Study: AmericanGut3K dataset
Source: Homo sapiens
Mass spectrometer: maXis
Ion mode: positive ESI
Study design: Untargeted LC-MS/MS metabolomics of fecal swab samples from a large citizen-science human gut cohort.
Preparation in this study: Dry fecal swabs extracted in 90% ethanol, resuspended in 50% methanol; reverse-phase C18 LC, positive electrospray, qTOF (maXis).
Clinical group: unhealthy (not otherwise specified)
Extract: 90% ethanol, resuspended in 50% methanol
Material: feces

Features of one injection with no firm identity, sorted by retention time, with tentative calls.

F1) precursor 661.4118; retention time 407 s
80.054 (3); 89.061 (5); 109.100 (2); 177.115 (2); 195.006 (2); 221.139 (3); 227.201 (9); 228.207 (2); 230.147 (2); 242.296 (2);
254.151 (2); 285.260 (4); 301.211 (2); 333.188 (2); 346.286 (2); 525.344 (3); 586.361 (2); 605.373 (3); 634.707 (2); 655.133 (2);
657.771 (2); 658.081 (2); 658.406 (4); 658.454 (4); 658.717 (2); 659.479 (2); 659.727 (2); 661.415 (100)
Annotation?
Best ion formula, uncertain: C34H61O12+. A better scan would help confirm this.

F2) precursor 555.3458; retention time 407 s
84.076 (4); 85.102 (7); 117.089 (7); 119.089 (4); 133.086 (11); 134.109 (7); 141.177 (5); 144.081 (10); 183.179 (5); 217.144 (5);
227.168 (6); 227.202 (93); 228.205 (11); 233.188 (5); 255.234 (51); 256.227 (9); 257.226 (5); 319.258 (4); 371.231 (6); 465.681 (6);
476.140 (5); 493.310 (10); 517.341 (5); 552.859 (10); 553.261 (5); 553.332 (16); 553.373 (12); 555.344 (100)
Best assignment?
Fragments with one fitting formula: 144.081 C10H10N+. No confident formula. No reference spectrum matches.

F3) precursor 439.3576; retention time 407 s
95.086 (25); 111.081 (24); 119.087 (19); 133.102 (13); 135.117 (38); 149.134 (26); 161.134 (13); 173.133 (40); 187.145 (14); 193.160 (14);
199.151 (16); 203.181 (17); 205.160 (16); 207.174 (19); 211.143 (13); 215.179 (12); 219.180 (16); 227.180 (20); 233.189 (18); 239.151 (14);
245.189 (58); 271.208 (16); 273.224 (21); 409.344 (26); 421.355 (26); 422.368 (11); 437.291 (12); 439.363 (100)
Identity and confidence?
Fragments with one fitting formula: 135.117 C10H15+, 111.081 C7H11O+, 95.086 C7H11+. No confident formula. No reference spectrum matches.

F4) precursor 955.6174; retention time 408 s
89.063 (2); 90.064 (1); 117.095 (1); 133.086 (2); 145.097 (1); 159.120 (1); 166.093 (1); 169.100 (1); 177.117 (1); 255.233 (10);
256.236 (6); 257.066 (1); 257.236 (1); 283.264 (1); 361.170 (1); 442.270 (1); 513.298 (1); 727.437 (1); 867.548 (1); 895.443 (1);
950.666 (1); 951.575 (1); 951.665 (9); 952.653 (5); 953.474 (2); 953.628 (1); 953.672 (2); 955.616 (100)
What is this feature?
The ion is C46H92NaO18+. Another ion of the same compound would help confirm this.

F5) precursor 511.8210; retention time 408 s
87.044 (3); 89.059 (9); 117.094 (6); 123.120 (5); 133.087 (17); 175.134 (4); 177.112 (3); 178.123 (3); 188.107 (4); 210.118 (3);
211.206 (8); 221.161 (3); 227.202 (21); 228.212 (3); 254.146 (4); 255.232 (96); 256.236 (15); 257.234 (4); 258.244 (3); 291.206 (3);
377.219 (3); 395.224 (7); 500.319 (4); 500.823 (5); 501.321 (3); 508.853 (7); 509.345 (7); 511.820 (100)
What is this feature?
Fragments with one fitting formula: 89.059 C4H9O2+. No confident formula. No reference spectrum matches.

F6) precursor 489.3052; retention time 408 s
87.043 (1); 89.062 (3); 95.087 (2); 123.119 (1); 133.086 (6); 144.081 (1); 155.099 (2); 166.090 (1); 177.116 (4); 188.107 (2);
211.208 (3); 232.131 (1); 255.185 (1); 255.233 (57) <C16H31O2+>; 256.235 (13); 486.788 (2); 486.815 (2); 487.284 (1); 487.358 (9); 489.305 (100) <C25H45O9+ precursor>
What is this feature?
Best ion formula, uncertain: C25H45O9+. This spectrum alone may not be enough to confirm it.

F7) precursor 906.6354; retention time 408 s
89.061 (5); 133.088 (9); 177.114 (3); 255.233 (100) <C16H31O2+>; 256.235 (18); 889.606 (4); 906.635 (48) <C44H92NO17+ precursor>
Annotation?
[M+NH4]+ of C44H88O17; probably CCCCCCCCCCCCCC(=O)OCCOCCOCCOCCOCCOCCOCCOCCOCCOCCOCCOCCOCCOCCOCCO or a near isomer.
Ranked candidates for C44H88O17 [M+NH4]+: CCCCCCCCCCCCCC(=O)OCCOCCOCCOCCOCCOCCOCCOCCOCCOCCOCCOCCOCCOCCOCCO 0.78; other 0.22

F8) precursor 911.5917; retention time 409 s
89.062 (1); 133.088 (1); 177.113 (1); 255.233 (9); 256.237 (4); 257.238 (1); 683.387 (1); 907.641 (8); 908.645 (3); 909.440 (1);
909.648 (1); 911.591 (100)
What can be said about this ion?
Best ion formula, uncertain: C62H80NaO4+. Another ion of the same compound would help confirm this.
